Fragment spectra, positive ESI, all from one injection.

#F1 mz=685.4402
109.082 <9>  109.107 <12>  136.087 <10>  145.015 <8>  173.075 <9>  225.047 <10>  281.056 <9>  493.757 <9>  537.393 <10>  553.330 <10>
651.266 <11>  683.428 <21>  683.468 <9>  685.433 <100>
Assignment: The ion is C42H63NaO4P+. This ion alone may not settle the call. It comes off at 8.2 min.

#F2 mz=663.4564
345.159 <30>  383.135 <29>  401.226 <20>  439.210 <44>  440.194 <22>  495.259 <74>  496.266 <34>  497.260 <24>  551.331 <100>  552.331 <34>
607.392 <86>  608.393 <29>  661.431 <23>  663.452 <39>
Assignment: Tentatively Tris(2,4-di-tert-butylphenyl)phosphate, CC(C)(C)c1ccc(OP(=O)(Oc2ccc(C(C)(C)C)cc2C(C)(C)C)Oc2ccc(C(C)(C)C)cc2C(C)(C)C)c(C(C)(C)C)c1 or a related isomer (C42H63O4P, [M+H]+). Class: Organic phosphoric acids and derivatives. It comes off at 8.2 min.
Fragment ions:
  345.159 C20H26O3P+
  383.135 C22H24O4P+
  401.226 C24H34O3P+
  495.259 C30H40O4P+
  551.331 C34H48O4P+
  607.392 C38H56O4P+ loss of C4H8
  663.452 C42H64O4P+ precursor
Possible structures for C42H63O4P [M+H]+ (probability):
  0.43 Tris(2,4-di-tert-butylphenyl)phosphate, CC(C)(C)c1ccc(OP(=O)(Oc2ccc(C(C)(C)C)cc2C(C)(C)C)Oc2ccc(C(C)(C)C)cc2C(C)(C)C)c(C(C)(C)C)c1
  0.08 tris(2,6-ditert-butylphenyl) phosphate, CC(C)(C)c1cccc(C(C)(C)C)c1OP(=O)(Oc1c(C(C)(C)C)cccc1C(C)(C)C)Oc1c(C(C)(C)C)cccc1C(C)(C)C
  0.03 tris(2,5-ditert-butylphenyl) phosphate, CC(C)(C)c1ccc(C(C)(C)C)c(OP(=O)(Oc2cc(C(C)(C)C)ccc2C(C)(C)C)Oc2cc(C(C)(C)C)ccc2C(C)(C)C)c1
  0.46 not listed

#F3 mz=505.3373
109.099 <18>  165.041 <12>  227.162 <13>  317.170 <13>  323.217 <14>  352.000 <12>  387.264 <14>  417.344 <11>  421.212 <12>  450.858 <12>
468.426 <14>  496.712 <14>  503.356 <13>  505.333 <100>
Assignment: Tentative composition C26H49O9+. This spectrum alone may not be enough to confirm it. It comes off at 8.7 min.

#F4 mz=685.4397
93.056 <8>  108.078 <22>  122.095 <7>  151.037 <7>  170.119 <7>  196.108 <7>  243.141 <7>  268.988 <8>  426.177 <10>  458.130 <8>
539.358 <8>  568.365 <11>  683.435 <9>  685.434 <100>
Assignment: Tentative composition C42H63NaO4P+. This ion alone may not settle the call. It comes off at 8.2 min.

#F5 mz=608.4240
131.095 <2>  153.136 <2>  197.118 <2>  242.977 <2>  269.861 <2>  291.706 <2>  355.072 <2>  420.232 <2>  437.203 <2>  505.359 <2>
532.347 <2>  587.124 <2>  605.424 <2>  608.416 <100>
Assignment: Tentative composition C36H60NNaO3P+. This ion alone may not settle the call. It comes off at 8.9 min.

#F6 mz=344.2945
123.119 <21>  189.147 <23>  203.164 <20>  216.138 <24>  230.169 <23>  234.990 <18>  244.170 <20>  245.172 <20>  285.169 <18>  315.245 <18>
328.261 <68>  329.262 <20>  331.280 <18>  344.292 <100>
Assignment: Tentative composition C23H38NO+. This scan alone may not settle the call. Some main peaks are unassigned, so the spectrum may be mixed. It comes off at 8.6 min.

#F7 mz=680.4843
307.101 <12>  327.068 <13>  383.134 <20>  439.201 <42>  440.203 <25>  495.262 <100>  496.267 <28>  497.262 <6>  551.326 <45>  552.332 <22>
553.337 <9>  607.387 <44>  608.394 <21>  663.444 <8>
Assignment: Likely Tris(2,4-di-tert-butylphenyl)phosphate, CC(C)(C)c1ccc(OP(=O)(Oc2ccc(C(C)(C)C)cc2C(C)(C)C)Oc2ccc(C(C)(C)C)cc2C(C)(C)C)c(C(C)(C)C)c1 (C42H63O4P, [M+NH4]+). Class: Organic phosphoric acids and derivatives. It comes off at 8.7 min.
Fragment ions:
  439.201 C26H32O4P+
  495.262 C30H40O4P+
  551.326 C34H48O4P+
  607.387 C38H56O4P+ loss of C4H11N
  663.444 C42H64O4P+ loss of NH3
Possible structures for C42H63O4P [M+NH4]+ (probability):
  0.82 Tris(2,4-di-tert-butylphenyl)phosphate, CC(C)(C)c1ccc(OP(=O)(Oc2ccc(C(C)(C)C)cc2C(C)(C)C)Oc2ccc(C(C)(C)C)cc2C(C)(C)C)c(C(C)(C)C)c1
  0.18 not listed

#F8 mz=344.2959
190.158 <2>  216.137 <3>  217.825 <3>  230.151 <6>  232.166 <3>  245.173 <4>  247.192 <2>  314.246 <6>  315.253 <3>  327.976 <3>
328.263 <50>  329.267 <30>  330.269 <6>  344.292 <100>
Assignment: Tentative composition C23H38NO+. This scan alone may not settle the call. It comes off at 8.5 min.
Fragment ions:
  190.158 C13H20N+
  216.137 C14H18NO+
  230.151 C15H20NO+
  314.246 C21H32NO+ loss of C2H6
  328.263 C22H34NO+ loss of CH4
  344.292 C23H38NO+ precursor

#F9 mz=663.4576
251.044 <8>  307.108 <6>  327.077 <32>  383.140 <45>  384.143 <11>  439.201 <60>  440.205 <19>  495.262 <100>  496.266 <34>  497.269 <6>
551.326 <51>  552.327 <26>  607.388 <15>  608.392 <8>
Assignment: Likely Tris(2,4-di-tert-butylphenyl)phosphate, CC(C)(C)c1ccc(OP(=O)(Oc2ccc(C(C)(C)C)cc2C(C)(C)C)Oc2ccc(C(C)(C)C)cc2C(C)(C)C)c(C(C)(C)C)c1 (C42H63O4P, [M+H]+). Class: Organic phosphoric acids and derivatives. It comes off at 8.5 min.
Fragment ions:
  251.044 C12H12O4P+
  383.140 C22H24O4P+
  439.201 C26H32O4P+
  495.262 C30H40O4P+
  551.326 C34H48O4P+
  607.388 C38H56O4P+ loss of C4H8
Possible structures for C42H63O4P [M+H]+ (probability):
  0.83 Tris(2,4-di-tert-butylphenyl)phosphate, CC(C)(C)c1ccc(OP(=O)(Oc2ccc(C(C)(C)C)cc2C(C)(C)C)Oc2ccc(C(C)(C)C)cc2C(C)(C)C)c(C(C)(C)C)c1
  0.17 not listed

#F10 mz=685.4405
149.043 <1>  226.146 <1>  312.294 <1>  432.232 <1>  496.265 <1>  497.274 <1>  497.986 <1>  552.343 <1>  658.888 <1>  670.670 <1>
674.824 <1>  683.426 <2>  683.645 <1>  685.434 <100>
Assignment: Tentative composition C42H63NaO4P+. This ion alone may not settle the call. It comes off at 8.8 min.

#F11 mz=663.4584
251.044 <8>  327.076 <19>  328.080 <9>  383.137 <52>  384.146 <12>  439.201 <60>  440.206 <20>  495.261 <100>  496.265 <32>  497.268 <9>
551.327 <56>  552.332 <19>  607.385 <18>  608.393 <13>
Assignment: Likely Tris(2,4-di-tert-butylphenyl)phosphate, CC(C)(C)c1ccc(OP(=O)(Oc2ccc(C(C)(C)C)cc2C(C)(C)C)Oc2ccc(C(C)(C)C)cc2C(C)(C)C)c(C(C)(C)C)c1 (C42H63O4P, [M+H]+). Class: Organic phosphoric acids and derivatives. It comes off at 8.4 min.
Fragment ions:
  251.044 C12H12O4P+
  383.137 C22H24O4P+
  439.201 C26H32O4P+
  495.261 C30H40O4P+
  551.327 C34H48O4P+
  607.385 C38H56O4P+ loss of C4H8
Possible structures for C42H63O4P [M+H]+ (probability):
  0.85 Tris(2,4-di-tert-butylphenyl)phosphate, CC(C)(C)c1ccc(OP(=O)(Oc2ccc(C(C)(C)C)cc2C(C)(C)C)Oc2ccc(C(C)(C)C)cc2C(C)(C)C)c(C(C)(C)C)c1
  0.15 not listed

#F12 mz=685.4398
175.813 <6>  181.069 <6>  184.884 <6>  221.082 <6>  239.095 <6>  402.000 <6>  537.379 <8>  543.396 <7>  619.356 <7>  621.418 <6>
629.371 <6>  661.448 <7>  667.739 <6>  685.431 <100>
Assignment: The ion is C42H63NaO4P+. This ion alone may not settle the call. It comes off at 8.3 min.

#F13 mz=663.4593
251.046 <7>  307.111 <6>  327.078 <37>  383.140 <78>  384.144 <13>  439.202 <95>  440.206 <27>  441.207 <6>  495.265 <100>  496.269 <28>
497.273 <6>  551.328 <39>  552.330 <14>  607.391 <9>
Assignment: Likely Tris(2,4-di-tert-butylphenyl)phosphate, CC(C)(C)c1ccc(OP(=O)(Oc2ccc(C(C)(C)C)cc2C(C)(C)C)Oc2ccc(C(C)(C)C)cc2C(C)(C)C)c(C(C)(C)C)c1 (C42H63O4P, [M+H]+). Class: Organic phosphoric acids and derivatives. It comes off at 8.6 min.
Fragment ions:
  383.140 C22H24O4P+
  439.202 C26H32O4P+
  495.265 C30H40O4P+
  551.328 C34H48O4P+
  607.391 C38H56O4P+ loss of C4H8
Possible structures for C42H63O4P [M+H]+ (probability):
  0.82 Tris(2,4-di-tert-butylphenyl)phosphate, CC(C)(C)c1ccc(OP(=O)(Oc2ccc(C(C)(C)C)cc2C(C)(C)C)Oc2ccc(C(C)(C)C)cc2C(C)(C)C)c(C(C)(C)C)c1
  0.18 not listed

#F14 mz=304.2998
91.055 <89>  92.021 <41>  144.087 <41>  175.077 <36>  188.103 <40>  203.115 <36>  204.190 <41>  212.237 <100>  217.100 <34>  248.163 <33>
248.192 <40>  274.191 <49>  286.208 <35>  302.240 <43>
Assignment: Tentative composition C21H38N+. Some main peaks are unassigned, so the spectrum may be mixed. It comes off at 8.4 min.

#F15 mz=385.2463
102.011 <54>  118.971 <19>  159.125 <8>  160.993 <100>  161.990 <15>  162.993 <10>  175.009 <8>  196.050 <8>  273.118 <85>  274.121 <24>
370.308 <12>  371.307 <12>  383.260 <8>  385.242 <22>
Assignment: Likely formula C19H36N4S2 ([M+H]+, ion C19H37N4S2+). It comes off at 8.3 min.

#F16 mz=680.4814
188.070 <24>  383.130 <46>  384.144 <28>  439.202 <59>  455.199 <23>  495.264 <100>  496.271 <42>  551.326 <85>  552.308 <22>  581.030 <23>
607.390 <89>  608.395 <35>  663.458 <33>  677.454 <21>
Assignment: Tentatively Tris(2,4-di-tert-butylphenyl)phosphate, CC(C)(C)c1ccc(OP(=O)(Oc2ccc(C(C)(C)C)cc2C(C)(C)C)Oc2ccc(C(C)(C)C)cc2C(C)(C)C)c(C(C)(C)C)c1 (C42H63O4P, [M+NH4]+). It comes off at 8.8 min.
Fragment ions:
  439.202 C26H32O4P+
  495.264 C30H40O4P+
  551.326 C34H48O4P+
  607.390 C38H56O4P+ loss of C4H11N
  663.458 C42H64O4P+ loss of NH3
Possible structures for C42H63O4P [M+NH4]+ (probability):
  0.56 Tris(2,4-di-tert-butylphenyl)phosphate, CC(C)(C)c1ccc(OP(=O)(Oc2ccc(C(C)(C)C)cc2C(C)(C)C)Oc2ccc(C(C)(C)C)cc2C(C)(C)C)c(C(C)(C)C)c1
  0.44 not listed

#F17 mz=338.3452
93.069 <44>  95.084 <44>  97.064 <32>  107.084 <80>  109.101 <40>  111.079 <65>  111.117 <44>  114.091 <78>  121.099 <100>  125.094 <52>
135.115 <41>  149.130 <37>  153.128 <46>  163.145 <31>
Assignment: Tentative composition C22H44NO+. This scan alone may not settle the call. It comes off at 8.3 min.
Fragment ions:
  93.069 C7H9+
  95.084 C7H11+
  97.064 C6H9O+
  107.084 C8H11+
  109.101 C8H13+
  111.079 C7H11O+
  111.117 C8H15+
  114.091 C6H12NO+
  121.099 C9H13+
  125.094 C8H13O+
  135.115 C10H15+
  149.130 C11H17+
  153.128 C10H17O+

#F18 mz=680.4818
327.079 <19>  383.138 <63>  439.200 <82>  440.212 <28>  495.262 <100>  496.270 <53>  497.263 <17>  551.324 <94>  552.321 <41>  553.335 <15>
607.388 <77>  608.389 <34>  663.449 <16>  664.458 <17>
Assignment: Tentative composition C42H67NO4P+. It comes off at 8.4 min.
Fragment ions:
  383.138 C22H24O4P+
  439.200 C26H32O4P+
  495.262 C30H40O4P+
  551.324 C34H48O4P+
  552.321 C33H47NO4P+
  607.388 C38H56O4P+ loss of C4H11N
  663.449 C42H64O4P+ loss of NH3

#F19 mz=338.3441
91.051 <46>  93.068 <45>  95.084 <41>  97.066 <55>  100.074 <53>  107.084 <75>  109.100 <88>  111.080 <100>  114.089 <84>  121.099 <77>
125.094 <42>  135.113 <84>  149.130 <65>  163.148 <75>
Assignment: A weak lead: FA 22:1 amide, C22H43NO, [M+H]+. It comes off at 8.3 min.
Fragment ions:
  93.068 C7H9+
  95.084 C7H11+
  97.066 C6H9O+
  100.074 C5H10NO+
  107.084 C8H11+
  109.100 C8H13+
  111.080 C7H11O+
  114.089 C6H12NO+
  121.099 C9H13+
  125.094 C8H13O+
  163.148 C12H19+

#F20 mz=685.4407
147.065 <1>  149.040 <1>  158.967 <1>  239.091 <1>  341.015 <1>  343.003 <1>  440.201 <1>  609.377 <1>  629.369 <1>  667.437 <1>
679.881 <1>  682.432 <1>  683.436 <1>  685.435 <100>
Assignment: Tentative composition C42H63NaO4P+. This ion alone may not settle the call. It comes off at 8.4 min.

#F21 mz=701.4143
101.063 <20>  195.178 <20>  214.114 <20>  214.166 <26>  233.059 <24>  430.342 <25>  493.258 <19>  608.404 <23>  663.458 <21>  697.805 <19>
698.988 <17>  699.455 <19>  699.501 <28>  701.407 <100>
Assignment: Tentative composition C42H63KO4P+. This ion alone may not settle the call. It comes off at 8.5 min.

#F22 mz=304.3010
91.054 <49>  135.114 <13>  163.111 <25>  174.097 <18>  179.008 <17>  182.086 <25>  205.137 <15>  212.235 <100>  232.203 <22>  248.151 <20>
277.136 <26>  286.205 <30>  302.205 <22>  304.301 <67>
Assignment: The ion is C21H38N+. It comes off at 8.4 min.

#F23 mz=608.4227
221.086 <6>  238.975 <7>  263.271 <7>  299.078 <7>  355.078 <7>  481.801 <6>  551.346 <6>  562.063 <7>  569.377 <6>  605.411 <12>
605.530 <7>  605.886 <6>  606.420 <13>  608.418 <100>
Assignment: Tentative composition C36H60NNaO3P+. This ion alone may not settle the call. It comes off at 8.9 min.

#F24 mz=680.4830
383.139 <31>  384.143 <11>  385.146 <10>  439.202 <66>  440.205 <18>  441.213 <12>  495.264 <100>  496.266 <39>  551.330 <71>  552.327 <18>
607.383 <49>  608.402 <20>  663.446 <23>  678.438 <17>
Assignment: Likely Tris(2,4-di-tert-butylphenyl)phosphate, CC(C)(C)c1ccc(OP(=O)(Oc2ccc(C(C)(C)C)cc2C(C)(C)C)Oc2ccc(C(C)(C)C)cc2C(C)(C)C)c(C(C)(C)C)c1 (C42H63O4P, [M+NH4]+). Class: Organic phosphoric acids and derivatives. It comes off at 8.7 min.
Fragment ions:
  383.139 C22H24O4P+
  439.202 C26H32O4P+
  441.213 C26H34O4P+
  495.264 C30H40O4P+
  551.330 C34H48O4P+
  552.327 C33H47NO4P+
  607.383 C38H56O4P+ loss of C4H11N
  663.446 C42H64O4P+ loss of NH3
Possible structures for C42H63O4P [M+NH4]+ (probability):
  0.81 Tris(2,4-di-tert-butylphenyl)phosphate, CC(C)(C)c1ccc(OP(=O)(Oc2ccc(C(C)(C)C)cc2C(C)(C)C)Oc2ccc(C(C)(C)C)cc2C(C)(C)C)c(C(C)(C)C)c1
  0.19 not listed

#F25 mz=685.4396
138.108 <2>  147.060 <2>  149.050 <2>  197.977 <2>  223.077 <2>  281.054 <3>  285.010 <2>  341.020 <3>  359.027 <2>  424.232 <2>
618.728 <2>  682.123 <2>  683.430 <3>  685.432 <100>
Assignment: The ion is C42H63NaO4P+. This ion alone may not settle the call. It comes off at 8.4 min.

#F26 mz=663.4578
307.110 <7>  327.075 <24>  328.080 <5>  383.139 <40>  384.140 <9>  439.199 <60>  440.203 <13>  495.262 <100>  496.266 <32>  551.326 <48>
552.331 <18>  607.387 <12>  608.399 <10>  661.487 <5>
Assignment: Likely Tris(2,4-di-tert-butylphenyl)phosphate, CC(C)(C)c1ccc(OP(=O)(Oc2ccc(C(C)(C)C)cc2C(C)(C)C)Oc2ccc(C(C)(C)C)cc2C(C)(C)C)c(C(C)(C)C)c1 (C42H63O4P, [M+H]+). Class: Organic phosphoric acids and derivatives. It comes off at 8.4 min.
Fragment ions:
  327.075 C18H16O4P+
  383.139 C22H24O4P+
  439.199 C26H32O4P+
  495.262 C30H40O4P+
  551.326 C34H48O4P+
  607.387 C38H56O4P+ loss of C4H8
Possible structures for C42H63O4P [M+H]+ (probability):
  0.86 Tris(2,4-di-tert-butylphenyl)phosphate, CC(C)(C)c1ccc(OP(=O)(Oc2ccc(C(C)(C)C)cc2C(C)(C)C)Oc2ccc(C(C)(C)C)cc2C(C)(C)C)c(C(C)(C)C)c1
  0.14 not listed

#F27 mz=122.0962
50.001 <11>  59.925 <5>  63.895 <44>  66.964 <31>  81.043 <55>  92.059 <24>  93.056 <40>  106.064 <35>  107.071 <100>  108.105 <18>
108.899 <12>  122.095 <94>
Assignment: The ion is C8H12N+. Some main peaks are unassigned, so the spectrum may be mixed. It comes off at 8.5 min.

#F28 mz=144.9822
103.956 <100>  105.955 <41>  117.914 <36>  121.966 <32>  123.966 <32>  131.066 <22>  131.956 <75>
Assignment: Likely inorganic or metal-containing ion. This scan alone may not settle the call. It comes off at 8.6 min.

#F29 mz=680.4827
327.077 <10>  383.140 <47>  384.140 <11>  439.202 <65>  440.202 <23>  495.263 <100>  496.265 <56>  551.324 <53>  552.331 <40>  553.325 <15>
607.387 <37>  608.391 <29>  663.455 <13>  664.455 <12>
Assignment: Tentative composition C42H67NO4P+. Class: Organic phosphoric acids and derivatives. It comes off at 8.4 min.
Fragment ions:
  383.140 C22H24O4P+
  439.202 C26H32O4P+
  440.202 C25H31NO4P+
  495.263 C30H40O4P+
  496.265 C29H39NO4P+
  551.324 C34H48O4P+
  607.387 C38H56O4P+ loss of C4H11N
  608.391 C37H55NO4P+ loss of C5H12
  663.455 C42H64O4P+ loss of NH3

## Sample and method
Mass spectrometer: maXis
Dose: 10 µM
Run type: standard
Extract: methanol
Project: NIH Pharmacologically Active Library
MassIVE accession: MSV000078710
